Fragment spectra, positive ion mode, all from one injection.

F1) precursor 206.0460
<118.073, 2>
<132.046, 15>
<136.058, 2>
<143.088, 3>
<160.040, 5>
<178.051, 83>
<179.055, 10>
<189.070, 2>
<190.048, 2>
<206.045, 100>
Likely formula C10H7NO4 ([M+H]+, ion C10H8NO4+). A better scan would help confirm this. (p = 0.90). It comes off at 2.0 min.
Assigned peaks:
- m/z 206.045 C10H8NO4+ precursor
- m/z 178.051 C9H8NO3+ (loss of CO)
- m/z 160.040 C9H6NO2+ (loss of CH2O2)
- m/z 132.046 C8H6NO+ (loss of C2H2O3)
Chance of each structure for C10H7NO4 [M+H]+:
- 0.47 xanthurenic acid, O=C(O)c1cc(O)c2cccc(O)c2n1
- 0.04 6-hydroxykynurenic acid, O=C(O)c1cc(=O)c2cc(O)ccc2[nH]1
- 0.49 something else

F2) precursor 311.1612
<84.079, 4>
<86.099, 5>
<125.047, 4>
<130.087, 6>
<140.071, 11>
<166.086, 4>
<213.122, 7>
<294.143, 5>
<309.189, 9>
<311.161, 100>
Ion formula probably C15H23N2O5+. A better scan would help confirm this. It comes off at 1.9 min.

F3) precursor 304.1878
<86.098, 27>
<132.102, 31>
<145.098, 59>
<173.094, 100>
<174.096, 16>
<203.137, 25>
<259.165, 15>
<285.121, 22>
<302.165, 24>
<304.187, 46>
Likely formula C13H25N3O5 ([M+H]+, ion C13H26N3O5+). A better scan would help confirm this. (p = 0.75). It comes off at 2.0 min.
Assigned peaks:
- m/z 304.187 C13H26N3O5+ precursor
- m/z 259.165 C12H23N2O4+ (loss of CH3NO)
- m/z 173.094 C7H13N2O3+ (loss of C6H13NO2)
- m/z 145.098 C6H13N2O2+ (loss of C7H13NO3)
- m/z 132.102 C6H14NO2+ (loss of C7H12N2O3)
- m/z 86.098 C5H12N+

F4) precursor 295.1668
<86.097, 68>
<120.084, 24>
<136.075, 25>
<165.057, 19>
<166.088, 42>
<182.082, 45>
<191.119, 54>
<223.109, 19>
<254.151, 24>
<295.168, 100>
Tentatively H-Leu-Tyr-OH, CC(C)CC(N)C(=O)NC(Cc1ccc(O)cc1)C(=O)O or a related isomer (C15H22N2O4, [M+H]+). (p = 0.58). It comes off at 2.0 min.
Assigned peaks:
- m/z 295.168 C15H23N2O4+ precursor
- m/z 223.109 C11H15N2O3+ (loss of C4H8O)
- m/z 191.119 C11H15N2O+ (loss of C4H8O3)
- m/z 182.082 C9H12NO3+ (loss of C6H11NO)
- m/z 166.088 C9H12NO2+ (loss of C6H11NO2)
- m/z 136.075 C8H10NO+ (loss of C7H13NO3)
- m/z 86.097 C5H12N+
Chance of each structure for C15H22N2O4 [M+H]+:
- 0.18 H-Leu-Tyr-OH, CC(C)CC(N)C(=O)NC(Cc1ccc(O)cc1)C(=O)O
- 0.04 Ile-Tyr, CCC(C)C(N)C(=O)NC(Cc1ccc(O)cc1)C(=O)O
- 0.03 CC(C)(C)C(N)C(=O)NC(Cc1ccc(O)cc1)C(=O)O
- 0.75 something else

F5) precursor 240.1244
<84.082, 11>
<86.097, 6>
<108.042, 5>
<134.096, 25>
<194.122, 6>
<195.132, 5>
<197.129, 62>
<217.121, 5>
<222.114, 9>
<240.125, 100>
Ion formula probably C12H18NO4+. A better scan would help confirm this. It comes off at 2.0 min.

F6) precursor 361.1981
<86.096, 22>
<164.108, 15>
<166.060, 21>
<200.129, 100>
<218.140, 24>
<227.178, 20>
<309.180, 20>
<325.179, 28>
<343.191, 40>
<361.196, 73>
Ion formula probably C16H29N2O7+. A better scan would help confirm this. (p = 0.69). It comes off at 2.0 min.
Assigned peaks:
- m/z 361.196 C16H29N2O7+ precursor
- m/z 325.179 C16H25N2O5+ (loss of 2 H2O)
- m/z 218.140 C10H20NO4+ (loss of C6H9NO3)
- m/z 200.129 C10H18NO3+ (loss of C6H11NO4)
- m/z 164.108 C10H14NO+ (loss of C6H15NO6)
- m/z 86.096 C5H12N+

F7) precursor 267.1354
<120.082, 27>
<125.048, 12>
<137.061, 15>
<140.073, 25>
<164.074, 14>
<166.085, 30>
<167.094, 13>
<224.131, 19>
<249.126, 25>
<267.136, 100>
Ion formula probably C13H19N2O4+. (p = 0.58). It comes off at 1.9 min.
Assigned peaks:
- m/z 267.136 C13H19N2O4+ precursor
- m/z 249.126 C13H17N2O3+ (loss of H2O)
- m/z 224.131 C12H18NO3+ (loss of HNCO)
- m/z 166.085 C9H12NO2+ (loss of C4H7NO2)
- m/z 137.061 C8H9O2+ (loss of C5H10N2O2)
- m/z 120.082 C8H10N+ (loss of C5H9NO4)
Chance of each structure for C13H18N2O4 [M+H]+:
- 0.21 H-Thr-Phe-OH, CC(O)C(N)C(=O)NC(Cc1ccccc1)C(=O)O
- 0.05 2-(2-hydroxypropylcarbamoylamino)-3-phenylpropanoic acid, CC(O)CNC(=O)NC(Cc1ccccc1)C(=O)O
- 0.74 something else

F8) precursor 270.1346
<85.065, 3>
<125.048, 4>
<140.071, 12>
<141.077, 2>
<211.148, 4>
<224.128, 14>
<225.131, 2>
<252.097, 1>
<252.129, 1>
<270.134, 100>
Ion formula probably C13H20NO5+. A better scan would help confirm this. (p = 0.79). It comes off at 1.9 min.
Assigned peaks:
- m/z 270.134 C13H20NO5+ precursor
- m/z 224.128 C12H18NO3+ (loss of CH2O2)
- m/z 140.071 C7H10NO2+ (loss of C6H10O3)
- m/z 85.065 C5H9O+ (loss of C8H11NO4)

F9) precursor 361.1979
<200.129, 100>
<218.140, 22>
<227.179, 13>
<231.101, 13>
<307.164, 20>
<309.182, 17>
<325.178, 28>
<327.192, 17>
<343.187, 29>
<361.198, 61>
Ion formula probably C16H29N2O7+. A better scan would help confirm this. (p = 0.69). It comes off at 2.0 min.
Assigned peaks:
- m/z 361.198 C16H29N2O7+ precursor
- m/z 343.187 C16H27N2O6+ (loss of H2O)
- m/z 325.178 C16H25N2O5+ (loss of 2 H2O)
- m/z 231.101 C14H15O3+ (loss of C2H14N2O4)
- m/z 218.140 C10H20NO4+ (loss of C6H9NO3)
- m/z 200.129 C10H18NO3+ (loss of C6H11NO4)

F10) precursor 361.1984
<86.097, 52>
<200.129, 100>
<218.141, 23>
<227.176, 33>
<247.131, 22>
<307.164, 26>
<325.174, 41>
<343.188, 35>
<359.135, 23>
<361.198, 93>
Ion formula probably C16H29N2O7+. A better scan would help confirm this. (p = 0.64). It comes off at 2.0 min.
Assigned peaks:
- m/z 361.198 C16H29N2O7+ precursor
- m/z 343.188 C16H27N2O6+ (loss of H2O)
- m/z 325.174 C16H25N2O5+ (loss of 2 H2O)
- m/z 307.164 C16H23N2O4+ (loss of 3 H2O)
- m/z 247.131 C10H19N2O5+ (loss of C6H10O2)
- m/z 227.176 C12H23N2O2+ (loss of C4H6O5)
- m/z 218.141 C10H20NO4+ (loss of C6H9NO3)
- m/z 200.129 C10H18NO3+ (loss of C6H11NO4)
- m/z 86.097 C5H12N+

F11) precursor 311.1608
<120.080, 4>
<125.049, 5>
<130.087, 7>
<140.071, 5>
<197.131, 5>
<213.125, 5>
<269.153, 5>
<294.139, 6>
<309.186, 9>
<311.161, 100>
Ion formula C15H23N2O5+; adduct and structure open. A better scan would help confirm this. It comes off at 1.8 min.

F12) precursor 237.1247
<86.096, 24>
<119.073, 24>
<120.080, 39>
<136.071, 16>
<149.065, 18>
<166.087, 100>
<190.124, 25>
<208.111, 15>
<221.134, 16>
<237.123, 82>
Ion formula probably C12H17N2O3+. Class: Carboxylic acids and derivatives. (p = 0.58). It comes off at 1.9 min.
Assigned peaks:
- m/z 237.123 C12H17N2O3+ precursor
- m/z 166.087 C9H12NO2+ (loss of C3H5NO)
- m/z 120.080 C8H10N+ (loss of C4H7NO3)
- m/z 86.096 C5H12N+ (loss of C7H5NO3)
Chance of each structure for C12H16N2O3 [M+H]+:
- 0.15 Ala-phe, CC(N)C(=O)NC(Cc1ccccc1)C(=O)O
- 0.06 beta-Ala-Phe, NCCC(=O)NC(Cc1ccccc1)C(=O)O
- 0.79 something else

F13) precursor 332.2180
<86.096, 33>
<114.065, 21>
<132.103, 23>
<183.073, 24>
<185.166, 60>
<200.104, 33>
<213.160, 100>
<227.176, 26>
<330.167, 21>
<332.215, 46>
Ion formula probably C15H30N3O5+. (p = 0.82). It comes off at 1.8 min.
Assigned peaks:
- m/z 227.176 C12H23N2O2+ (loss of C3H7NO3)
- m/z 213.160 C11H21N2O2+ (loss of C4H9NO3)
- m/z 200.104 C8H14N3O3+ (loss of C7H16O2)
- m/z 185.166 C10H21N2O+ (loss of C5H9NO4)
- m/z 132.103 C6H14NO2+
- m/z 86.096 C5H12N+

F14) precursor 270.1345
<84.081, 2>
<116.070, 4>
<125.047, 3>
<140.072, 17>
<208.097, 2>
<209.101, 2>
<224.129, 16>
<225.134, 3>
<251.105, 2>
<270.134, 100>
Likely formula C13H19NO5 ([M+H]+, ion C13H20NO5+). A better scan would help confirm this. (p = 0.75). It comes off at 1.9 min.
Assigned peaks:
- m/z 270.134 C13H20NO5+ precursor
- m/z 224.129 C12H18NO3+ (loss of CH2O2)
- m/z 208.097 C11H14NO3+ (loss of C2H6O2)
- m/z 140.072 C7H10NO2+ (loss of C6H10O3)
- m/z 116.070 C5H10NO2+ (loss of C8H10O3)
- m/z 84.081 C5H10N+ (loss of C8H10O5)

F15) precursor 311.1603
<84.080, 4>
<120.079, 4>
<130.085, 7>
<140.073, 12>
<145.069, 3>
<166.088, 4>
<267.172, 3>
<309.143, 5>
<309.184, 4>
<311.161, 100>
Ion formula probably C15H23N2O5+. A better scan would help confirm this. It comes off at 1.9 min.

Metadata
Organism: Mus musculus
MS platform: maXis
Study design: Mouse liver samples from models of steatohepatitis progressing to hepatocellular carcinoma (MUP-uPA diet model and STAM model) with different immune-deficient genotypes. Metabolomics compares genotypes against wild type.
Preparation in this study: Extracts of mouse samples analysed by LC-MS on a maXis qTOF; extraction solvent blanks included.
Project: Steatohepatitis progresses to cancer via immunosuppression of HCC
Tags: HCC, NAFLD, NASH
